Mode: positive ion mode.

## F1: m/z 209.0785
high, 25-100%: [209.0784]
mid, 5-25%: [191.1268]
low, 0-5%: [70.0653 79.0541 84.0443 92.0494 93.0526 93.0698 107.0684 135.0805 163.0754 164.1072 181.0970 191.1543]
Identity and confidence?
By mass alone: 93.0698 C7H9+, 92.0494 C6H6N+, 84.0443 C4H6NO+, 79.0541 C6H7+, 70.0653 C4H8N+. Commonly read as 70.0653 (proline immonium), though other structures fit. No confident formula. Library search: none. Retention time: 151 s.

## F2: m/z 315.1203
high, 25-100%: [98.9842 [H4O4P+] 155.0103 [C3H8O5P+] 217.1435 [C11H21O4+]]
mid, 5-25%: [55.0546 [C4H7+] 57.0338 [C3H5O+] 79.0543 [C6H7+] 81.0699 [C6H9+] 83.0855 [C6H11+] 97.1012 [C7H13+] 107.0855 [C8H11+] 125.0961 [C8H13O+] 173.0210 [C3H10O6P+] 297.1097 [C11H22O7P+]]
low, 0-5%: [69.0700 [C5H9+]]
What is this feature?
A weak lead: LPA 8:0;O, C11H23O8P, [M+H]+. Estimated probability 0.60. Retention time: 152 s.

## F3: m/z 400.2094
high, 25-100%: [86.0964 [C5H12N+] 104.1070 [C5H14NO+] 184.0734 [C5H15NO4P+] 400.2104 [C16H35NO8P+ (precursor)]]
mid, 5-25%: [55.0546 [C4H7+] 60.0811 [C3H10N+] 72.0445 [C3H6NO+] 124.9999 [C2H6O4P+] 382.1989 [C16H33NO7P+]]
low, 0-5%: [71.0730 79.0544 97.1012 [C7H13+] 98.9842 [H4O4P+] 217.1432]
Which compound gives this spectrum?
A weak lead: LPC 8:0;O, C16H34NO8P, [M+H]+. Estimated probability 0.61. Retention time: 152 s.

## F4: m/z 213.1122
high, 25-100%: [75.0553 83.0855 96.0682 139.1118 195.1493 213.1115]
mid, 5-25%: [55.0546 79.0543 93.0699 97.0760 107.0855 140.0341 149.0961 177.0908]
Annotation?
Tentative composition C11H17O4+. Retention time: 152 s.

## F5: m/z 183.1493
high, 25-100%: [109.0761 [C6H9N2+] 113.9637 165.1386 [C10H17N2+] 183.1492 [C10H19N2O+ (precursor)]]
mid, 5-25%: [72.9371 81.0448 [C4H5N2+] 95.0604 [C5H7N2+] 95.0855 [C7H11+] 119.0856 [C9H11+] 123.0804 [C8H11O+] 137.0961 [C9H13O+] 139.1118 [C9H15O+] 141.9586 165.0908]
What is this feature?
Ion C10H19N2O+, likely [M+H]+ of C10H18N2O; structure open. Estimated probability 0.76. Retention time: 154 s.

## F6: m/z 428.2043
high, 25-100%: [86.0964 [C5H12N+] 104.1070 [C5H14NO+] 124.9998 [C2H6O4P+] 184.0733 [C5H15NO4P+] 428.2042 [C17H35NO9P+ (precursor)]]
mid, 5-25%: [60.0810 [C3H10N+] 410.1937 [C17H33NO8P+]]
low, 0-5%: [55.0546 71.0730 83.0855 97.1012 [C7H13+] 98.9842 125.0961 245.1383]
Annotation?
Likely the lipid LPC 9:1;O2 (C17H34NO9P, [M+H]+). Estimated probability 0.78. Retention time: 154 s.

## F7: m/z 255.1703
high, 25-100%: [69.0449 [C3H5N2+] 255.1708 [C13H23N2O3+ (precursor)]]
mid, 5-25%: [55.0546 [C4H7+] 81.0700 [C6H9+] 83.0604 [C4H7N2+] 95.0856 [C7H11+] 97.0761 [C5H9N2+] 113.0710 [C5H9N2O+] 125.1075 [C7H13N2+] 191.1192 209.1302 219.1153 237.1238 237.1600 [C13H21N2O2+]]
Annotation?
Tentative composition C13H23N2O3+. Estimated probability 0.63. Retention time: 154 s.
Possible structures for C13H22N2O3 [M+H]+ (probability): 11% O=C(O)CC(O)CCCCCCCn1ccnc1 (in silico); 5% COC(=O)CN(CC#N)CC1(O)CCC(C)CC1; 84% none of these

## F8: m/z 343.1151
high, 25-100%: [55.0545 [C4H7+] 97.1011 [C7H13+] 98.9841 [H4O4P+] 125.0960 [C8H13O+] 153.0909 [C9H13O2+] 227.1275 245.1381 [C12H21O5+] 307.0938 [C12H20O7P+]]
mid, 5-25%: [67.0543 [C5H7+] 79.0542 [C6H7+] 83.0854 [C6H11+] 107.0854 [C8H11+] 171.1014 [C9H15O3+] 189.1120 [C9H17O4+]]
What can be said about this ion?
Tentative composition C12H24O9P+. Likely class: Glycerophospholipids. Estimated probability 0.90. Retention time: 155 s.

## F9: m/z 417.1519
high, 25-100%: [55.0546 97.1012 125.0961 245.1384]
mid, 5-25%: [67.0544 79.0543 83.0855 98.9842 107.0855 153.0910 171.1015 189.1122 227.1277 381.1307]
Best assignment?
Precursor loses 2 H2O to 381.1307. By mass alone: 171.1015 C9H15O3+, 153.0910 C9H13O2+, 125.0961 C8H13O+, 107.0855 C8H11+, 97.1012 C7H13+, 83.0855 C6H11+, 79.0543 C6H7+, 67.0544 C5H7+, 55.0546 C4H7+. Candidate ion formulas, none certain: C15H30O11P+ (100% of fragment height); C20H26NaO8+ (100% of fragment height). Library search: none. Retention time: 155 s.

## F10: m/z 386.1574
high, 25-100%: [62.0603 [C2H8NO+] 97.1012 [C7H13+] 125.0961 [C8H13O+] 227.1278 [C12H19O4+] 245.1384 [C12H21O5+]]
mid, 5-25%: [55.0546 [C4H7+] 86.0964 [C5H12N+] 153.0910 [C9H13O2+] 189.1122 [C9H17O4+] 214.1436 [C11H20NO3+] 307.0943 [C12H20O7P+] 325.1047 [C12H22O8P+] 368.1452 386.1530 [C14H29NO9P+ (precursor)]]
Identity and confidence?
A weak lead: LPE 9:1;O2, C14H28NO9P, [M+H]+. Estimated probability 0.66. Retention time: 155 s.

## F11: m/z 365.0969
high, 25-100%: [365.0971 [C12H23NaO9P+ (precursor)]]
mid, 5-25%: [55.0546 [C4H7+] 97.1012 [C7H13+] 120.9661 125.0961 [C8H13O+] 195.0030 [C3H9NaO6P+] 245.1385 267.1205 [C12H20NaO5+] 285.1311 [C12H22NaO6+] 347.0866 [C12H21NaO8P+]]
low, 0-5%: [83.0855 [C6H11+] 176.9923 [C3H7NaO5P+] 189.1124 [C9H17O4+] 193.1339]
Which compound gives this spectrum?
A weak lead: LPA 9:1;O2, C12H23O9P, [M+Na]+. Estimated probability 0.58. Retention time: 156 s.

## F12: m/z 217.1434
high, 25-100%: [55.0546 [C4H7+] 57.0338 [C3H5O+] 79.0543 [C6H7+] 83.0855 [C6H11+] 97.1012 [C7H13+] 107.0855 [C8H11+] 125.0961 [C8H13O+] 217.1435 [C11H21O4+ (precursor)]]
mid, 5-25%: [55.0182 [C3H3O+] 67.0544 [C5H7+] 69.0700 [C5H9+] 81.0699 [C6H9+] 83.0491 [C5H7O+] 95.0855 [C7H11+]]
Annotation?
A weak lead: MG 8:0;O, C11H22O5, [M+H-H2O]+. Estimated probability 0.78. Retention time: 156 s.

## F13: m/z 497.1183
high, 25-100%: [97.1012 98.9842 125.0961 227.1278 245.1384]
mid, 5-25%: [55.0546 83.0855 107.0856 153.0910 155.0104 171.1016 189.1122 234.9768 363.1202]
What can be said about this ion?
By mass alone: 171.1016 C9H15O3+, 153.0910 C9H13O2+, 125.0961 C8H13O+, 107.0856 C8H11+, 97.1012 C7H13+, 83.0855 C6H11+, 55.0546 C4H7+. Candidate ion formulas, none certain: C21H27ClNaO10+ (100% of fragment height). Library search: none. Retention time: 158 s.

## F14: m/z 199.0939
high, 25-100%: [79.0543 [C6H7+] 91.0542 [C7H7+] 92.0575 93.0699 [C7H9+] 107.0856 [C8H11+] 135.0805 139.1119 153.0912 181.1346 199.0945 [C8H16NaO4+ (precursor)]]
mid, 5-25%: [55.0546 [C4H7+] 74.0965 154.1227 163.0752]
Which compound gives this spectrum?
Ion C8H16NaO4+, likely [M+Na]+ of C8H16O4; structure open. Another ion of the same compound would help confirm this. Estimated probability 0.77. Retention time: 158 s.

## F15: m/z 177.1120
high, 25-100%: [115.0754 [C6H11O2+] 117.0699 131.0856]
mid, 5-25%: [71.0492 [C4H7O+] 87.0441 [C4H7O2+] 91.0543 [C7H7+] 135.0808 159.0805]
low, 0-5%: [79.0543 93.0700 [C7H9+] 95.0492 107.0854 121.0650 149.0961]
Annotation?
Ion C8H17O4+, likely [M+H]+ of C8H16O4; structure open. Estimated probability 0.83. Retention time: 159 s.

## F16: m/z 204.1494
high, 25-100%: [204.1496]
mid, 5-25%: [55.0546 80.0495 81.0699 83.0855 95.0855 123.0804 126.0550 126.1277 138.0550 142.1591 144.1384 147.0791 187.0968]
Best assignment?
By mass alone: 142.1591 C9H20N+, 126.1277 C8H16N+, 95.0855 C7H11+, 83.0855 C6H11+, 81.0699 C6H9+, 80.0495 C5H6N+, 55.0546 C4H7+. No confident formula. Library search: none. Retention time: 161 s.

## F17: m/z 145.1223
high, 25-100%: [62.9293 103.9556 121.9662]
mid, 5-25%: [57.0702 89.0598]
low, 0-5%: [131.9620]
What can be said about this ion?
Composition C8H17O2+; not identified further. May be an in-source fragment. Much of the strong signal is not assigned to this ion. Retention time: 161 s.

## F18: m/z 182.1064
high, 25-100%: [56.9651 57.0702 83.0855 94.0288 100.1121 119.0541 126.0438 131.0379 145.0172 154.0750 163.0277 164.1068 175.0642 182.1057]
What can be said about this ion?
Precursor loses C2H4 to 154.0750, C4H8 to 126.0438. By mass alone: 100.1121 C6H14N+, 57.0702 C4H9+. No confident formula. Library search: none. Retention time: 162 s.

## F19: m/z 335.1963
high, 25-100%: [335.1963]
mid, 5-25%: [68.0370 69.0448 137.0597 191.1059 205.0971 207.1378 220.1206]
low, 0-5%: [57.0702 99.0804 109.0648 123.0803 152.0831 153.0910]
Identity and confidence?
Candidate ion formulas, none certain: C18H27N2O4+ (95% of fragment height). Top candidate: [M+H]+ of C18H26N2O4. Under C18H27N2O4+: main product ions: 207.1378 C13H19O2+, 205.0971 C11H13N2O2+, 191.1059 C12H15O2+, 153.0910 C9H13O2+, 137.0597 C8H9O2+, 123.0803 C8H11O+, 109.0648 C7H9O+, 99.0804 C6H11O+, 69.0448 C3H5N2+, 57.0702 C4H9+. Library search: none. Retention time: 162 s.

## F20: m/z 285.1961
high, 25-100%: [98.9842 285.1969 [C18H25N2O+ (precursor)]]
mid, 5-25%: [57.0702 [C4H9+] 67.0544 [C5H7+] 81.0448 [C4H5N2+] 81.0699 [C6H9+] 95.0855 [C7H11+] 123.1169 [C9H15+] 255.1492 [C16H19N2O+] 269.1651 [C17H21N2O+] 270.1729 [C17H22N2O+•]]
low, 0-5%: [55.0546 [C4H7+] 83.0604 [C4H7N2+] 262.0456]
Identity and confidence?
Composition C18H25N2O+; not identified further. Another ion of the same compound would help confirm this. Estimated probability 0.93. Retention time: 164 s.

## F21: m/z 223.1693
high, 25-100%: [55.0546 [C4H7+] 57.0702 [C4H9+] 69.0449 69.0700 [C5H9+] 83.0856 [C6H11+] 95.0856 [C7H11+] 107.0856 [C8H11+] 109.0649 [C7H9O+] 111.0805 [C7H11O+] 129.0911 [C7H13O2+]]
mid, 5-25%: [81.0700 [C6H9+] 121.1012 [C9H13+] 147.1170 [C11H15+] 205.1591 [C14H21O+]]
What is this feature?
Composition C14H23O2+; not identified further. Estimated probability 0.96. Retention time: 166 s.

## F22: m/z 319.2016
high, 25-100%: [69.0448 [C3H5N2+] 319.2014 [C18H27N2O3+ (precursor)]]
mid, 5-25%: [57.0702 [C4H9+]]
low, 0-5%: [81.0447 82.0526 109.0285 [C6H5O2+] 109.0398 [C5H5N2O+] 121.1012 139.0391 167.1062 194.0945 195.1017 [C11H15O3+] 262.1311 263.1391 [C14H19N2O3+]]
Annotation?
Ion C18H27N2O3+, likely [M+H]+ of C18H26N2O3; structure open. Estimated probability 0.70. Retention time: 166 s.

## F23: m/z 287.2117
high, 25-100%: [69.0448 [C3H5N2+] 219.1743 [C15H23O+]]
mid, 5-25%: [203.1431 [C14H19O+]]
low, 0-5%: [113.0597 119.0856 121.1011 133.1011 161.1324 287.2114 [C18H27N2O+ (precursor)]]
Which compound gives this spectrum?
Likely 2,6-ditert-butyl-4-(imidazol-1-ylmethyl)phenol, CC(C)(C)c1cc(Cn2ccnc2)cc(C(C)(C)C)c1O (C18H26N2O, [M+H]+). Likely class: Benzene and substituted derivatives. Estimated probability 0.72. Retention time: 169 s.
Possible structures for C18H26N2O [M+H]+ (probability): 72% 2,6-ditert-butyl-4-(imidazol-1-ylmethyl)phenol, CC(C)(C)c1cc(Cn2ccnc2)cc(C(C)(C)C)c1O; 4% 2,4-ditert-butyl-6-(imidazol-1-ylmethyl)phenol, CC(C)(C)c1cc(Cn2ccnc2)c(O)c(C(C)(C)C)c1; 24% none of these

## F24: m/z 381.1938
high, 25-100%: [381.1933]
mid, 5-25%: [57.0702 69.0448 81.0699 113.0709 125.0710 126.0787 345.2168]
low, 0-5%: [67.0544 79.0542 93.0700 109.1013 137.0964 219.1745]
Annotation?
Precursor loses HCl to 345.2168. By mass alone: 137.0964 C9H13O+, 125.0710 C6H9N2O+, 113.0709 C5H9N2O+, 109.1013 C8H13+, 93.0700 C7H9+, 81.0699 C6H9+, 79.0542 C6H7+, 69.0448 C3H5N2+, 67.0544 C5H7+, 57.0702 C4H9+. Candidate ion formulas, none certain: C20H30ClN2O3+ (100% of fragment height). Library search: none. Retention time: 173 s.

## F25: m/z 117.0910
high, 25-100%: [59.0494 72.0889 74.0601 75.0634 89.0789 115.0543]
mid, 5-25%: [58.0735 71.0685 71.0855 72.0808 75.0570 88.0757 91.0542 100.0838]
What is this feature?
Composition C6H13O2+; not identified further. Retention time: 173 s.

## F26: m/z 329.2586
high, 25-100%: [111.0917 [C6H11N2+] 219.1744 [C15H23O+]]
mid, 5-25%: [69.0448 [C3H5N2+] 83.0856 [C6H11+] 203.1432 [C14H19O+] 213.1121 329.2576 [C21H33N2O+ (precursor)]]
low, 0-5%: [55.0546 69.0700 85.0648 [C5H9O+] 95.0855 98.9841 121.1012 139.0754]
Which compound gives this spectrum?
Ion C21H33N2O+, likely [M+H]+ of C21H32N2O; structure open. Estimated probability 0.88. Retention time: 174 s.

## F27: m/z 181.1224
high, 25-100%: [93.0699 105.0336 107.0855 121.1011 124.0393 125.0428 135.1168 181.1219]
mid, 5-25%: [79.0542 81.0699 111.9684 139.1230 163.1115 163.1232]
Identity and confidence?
Precursor loses H2O to 163.1115, CH2O2 to 135.1168, C2H4O2 to 121.1011. By mass alone: 163.1115 C11H15O+, 139.1230 C8H15N2+, 135.1168 C10H15+, 121.1011 C9H13+, 107.0855 C8H11+, 93.0699 C7H9+, 81.0699 C6H9+, 79.0542 C6H7+. No confident formula. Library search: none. Retention time: 175 s.

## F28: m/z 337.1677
high, 25-100%: [103.0057 [C3H4ClN2+] 337.1675 [C18H26ClN2O2+ (precursor)]]
mid, 5-25%: [57.0702 [C4H9+] 69.0448 [C3H5N2+] 111.0804 [C7H11O+] 115.0058 [C4H4ClN2+] 116.0135 301.1910 [C18H25N2O2+]]
low, 0-5%: [81.0699 82.0525 93.0699 109.1012 179.1066 219.1744]
What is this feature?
Tentative composition C18H26ClN2O2+. Estimated probability 0.68. Retention time: 175 s.

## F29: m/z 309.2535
high, 25-100%: [69.0448 [C3H5N2+] 309.2535 [C18H33N2O2+ (precursor)]]
mid, 5-25%: [105.0335 [C7H5O+] 147.0804 [C10H11O+] 175.0754]
low, 0-5%: [55.0546 57.0702 69.0699 93.0699 95.0855 99.0441 107.0855 220.1781 291.2790]
Which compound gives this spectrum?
Tentative composition C18H33N2O2+. Estimated probability 0.59. Retention time: 176 s.

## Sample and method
MS platform: Q Exactive
Run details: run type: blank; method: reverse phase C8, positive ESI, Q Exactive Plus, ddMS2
Dataset: Mice GIMap Large-Intestine Positive
Repository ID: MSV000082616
